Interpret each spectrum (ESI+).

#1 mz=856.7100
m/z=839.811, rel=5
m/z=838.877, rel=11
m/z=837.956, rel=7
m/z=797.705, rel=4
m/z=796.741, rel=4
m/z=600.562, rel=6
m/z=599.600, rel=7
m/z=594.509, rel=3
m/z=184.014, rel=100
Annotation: Tentative composition C50H99NO7P+. A better scan would help confirm this. Observed at 1503 s.

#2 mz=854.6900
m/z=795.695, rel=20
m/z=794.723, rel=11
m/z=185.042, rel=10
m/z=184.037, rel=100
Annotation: A weak lead: PC O-42:4, C50H94NO7P, [M+H]+. What was isolated is the M+2 isotope of that ion. Estimated probability 0.53. Observed at 1442 s.

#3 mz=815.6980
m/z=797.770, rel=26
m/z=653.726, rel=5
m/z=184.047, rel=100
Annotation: Tentative composition C47H96N2O6P+. Observed at 1483 s.

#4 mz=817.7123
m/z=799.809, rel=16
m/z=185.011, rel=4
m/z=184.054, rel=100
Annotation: Composition C47H98N2O6P+; not identified further. A better scan would help confirm this. Much of the strong signal is not assigned to this ion. Observed at 1478 s.

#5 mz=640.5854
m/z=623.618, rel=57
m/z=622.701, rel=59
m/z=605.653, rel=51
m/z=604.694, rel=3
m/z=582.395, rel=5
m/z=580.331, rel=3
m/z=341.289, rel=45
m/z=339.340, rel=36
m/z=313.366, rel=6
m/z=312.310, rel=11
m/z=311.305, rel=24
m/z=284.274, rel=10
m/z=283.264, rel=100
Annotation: Tentative composition C39H78NO5+. Much of the strong signal is not assigned to this ion. Observed at 1462 s.

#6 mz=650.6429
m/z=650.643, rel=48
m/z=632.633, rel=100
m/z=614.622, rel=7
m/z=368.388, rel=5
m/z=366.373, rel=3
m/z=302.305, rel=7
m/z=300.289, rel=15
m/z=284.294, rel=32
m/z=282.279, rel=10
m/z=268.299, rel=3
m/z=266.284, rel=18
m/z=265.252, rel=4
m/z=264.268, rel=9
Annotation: A weak lead: Cer 42:1;O2, C42H83NO3, [M+H]+. Estimated probability 0.66. Observed at 1490 s.
Peak formulas, by exact mass: 264.268: C18H34N+; 265.252: C18H33O+; 266.284: C18H36N+; 282.279: C18H36NO+; 284.294: C18H38NO+; 300.289: C18H38NO2+; 302.305: C18H40NO2+; 368.388: C24H50NO+; 614.622: C42H80NO+ (loss of 2 H2O); 632.633: C42H82NO2+ (loss of H2O); 650.643: precursor

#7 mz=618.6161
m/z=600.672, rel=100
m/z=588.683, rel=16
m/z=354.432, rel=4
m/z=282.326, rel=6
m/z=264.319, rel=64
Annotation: Composition C41H80NO2+; not identified further. A better scan would help confirm this. Much of the strong signal is not assigned to this ion. Observed at 1498 s.

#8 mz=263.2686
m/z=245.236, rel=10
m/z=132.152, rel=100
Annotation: Tentative composition C14H35N2O2+. A better scan would help confirm this. Much of the strong signal is not assigned to this ion. Observed at 1476 s.

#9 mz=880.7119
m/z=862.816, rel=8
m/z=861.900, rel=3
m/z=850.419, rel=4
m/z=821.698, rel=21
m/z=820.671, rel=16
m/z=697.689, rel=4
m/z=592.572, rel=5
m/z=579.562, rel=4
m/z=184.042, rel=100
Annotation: Tentative composition C52H99NO7P+. A better scan would help confirm this. Observed at 1463 s.

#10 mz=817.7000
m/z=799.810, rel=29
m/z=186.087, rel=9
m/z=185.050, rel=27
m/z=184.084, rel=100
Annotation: A weak lead: SM 42:1;O2, C47H95N2O6P, [M+H]+. What was isolated is the M+2 isotope of that ion. Estimated probability 0.56. Observed at 1465 s.

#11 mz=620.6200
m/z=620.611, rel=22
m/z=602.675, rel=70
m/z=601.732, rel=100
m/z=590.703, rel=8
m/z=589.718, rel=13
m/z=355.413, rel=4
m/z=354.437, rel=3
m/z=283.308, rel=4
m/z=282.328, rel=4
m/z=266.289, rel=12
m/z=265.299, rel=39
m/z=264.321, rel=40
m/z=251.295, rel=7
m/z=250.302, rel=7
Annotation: Reads as inorganic or metal-containing ion. A better scan would help confirm this. Estimated probability 0.78. Observed at 1500 s.

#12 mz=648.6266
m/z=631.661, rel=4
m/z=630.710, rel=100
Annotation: Tentative composition C42H82NO3+. This ion alone may not settle the call. Much of the strong signal is not assigned to this ion. Observed at 1469 s.

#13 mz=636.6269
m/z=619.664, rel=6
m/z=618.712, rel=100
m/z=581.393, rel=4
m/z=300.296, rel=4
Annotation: Tentative composition C41H82NO3+. A better scan would help confirm this. Much of the strong signal is not assigned to this ion. Observed at 1498 s.

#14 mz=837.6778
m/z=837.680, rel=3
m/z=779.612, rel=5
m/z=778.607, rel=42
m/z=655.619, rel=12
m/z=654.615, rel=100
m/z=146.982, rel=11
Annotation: Probably SM 42:1;O2, C47H95N2O6P, as [M+Na]+. Estimated probability 0.82. Observed at 1457 s.
Peak formulas, by exact mass: 146.982: C2H5NaO4P+; 778.607: C44H86NNaO6P+ (loss of C3H9N); 837.680: precursor

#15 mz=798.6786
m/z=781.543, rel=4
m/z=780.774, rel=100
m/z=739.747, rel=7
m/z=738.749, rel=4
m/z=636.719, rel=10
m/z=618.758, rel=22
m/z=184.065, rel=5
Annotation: Composition C47H92NO8+; not identified further. A better scan would help confirm this. Much of the strong signal is not assigned to this ion. Observed at 1445 s.

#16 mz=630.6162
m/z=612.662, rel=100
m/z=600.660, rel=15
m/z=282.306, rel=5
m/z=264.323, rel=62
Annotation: Composition C42H80NO2+; not identified further. A better scan would help confirm this. Much of the strong signal is not assigned to this ion. Observed at 1469 s.

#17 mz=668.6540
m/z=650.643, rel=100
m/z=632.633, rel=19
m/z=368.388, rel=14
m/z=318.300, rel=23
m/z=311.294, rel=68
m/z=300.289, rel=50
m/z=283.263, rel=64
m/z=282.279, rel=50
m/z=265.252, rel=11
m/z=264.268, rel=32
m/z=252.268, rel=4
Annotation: Probably Cer 42:0;O3, C42H85NO4, as [M+H]+. Estimated probability 0.75. Observed at 1495 s.
Peak formulas, by exact mass: 252.268: C17H34N+; 264.268: C18H34N+; 265.252: C18H33O+; 282.279: C18H36NO+; 283.263: C18H35O2+; 300.289: C18H38NO2+; 311.294: C20H39O2+; 318.300: C18H40NO3+; 368.388: C24H50NO+; 632.633: C42H82NO2+ (loss of 2 H2O); 650.643: C42H84NO3+ (loss of H2O)

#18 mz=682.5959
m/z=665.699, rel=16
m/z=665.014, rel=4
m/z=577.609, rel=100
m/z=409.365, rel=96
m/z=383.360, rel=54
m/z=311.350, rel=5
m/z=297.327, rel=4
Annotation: Composition C41H80NO6+; not identified further. A better scan would help confirm this. Observed at 1489 s.

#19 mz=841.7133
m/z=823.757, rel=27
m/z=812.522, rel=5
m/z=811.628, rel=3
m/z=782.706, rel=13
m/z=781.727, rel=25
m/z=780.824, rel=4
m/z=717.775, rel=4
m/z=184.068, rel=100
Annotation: Tentative composition C49H98N2O6P+. Observed at 1452 s.

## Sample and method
Instrument: LTQ Velos ETD
Preparation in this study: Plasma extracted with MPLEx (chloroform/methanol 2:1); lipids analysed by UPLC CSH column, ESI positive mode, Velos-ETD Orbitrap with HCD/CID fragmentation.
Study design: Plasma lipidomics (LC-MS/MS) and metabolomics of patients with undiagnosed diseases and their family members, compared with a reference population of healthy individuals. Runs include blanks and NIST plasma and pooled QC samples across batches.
Method: LC-MS/MS lipidomics, positive mode
Run type: pooled QC
Study: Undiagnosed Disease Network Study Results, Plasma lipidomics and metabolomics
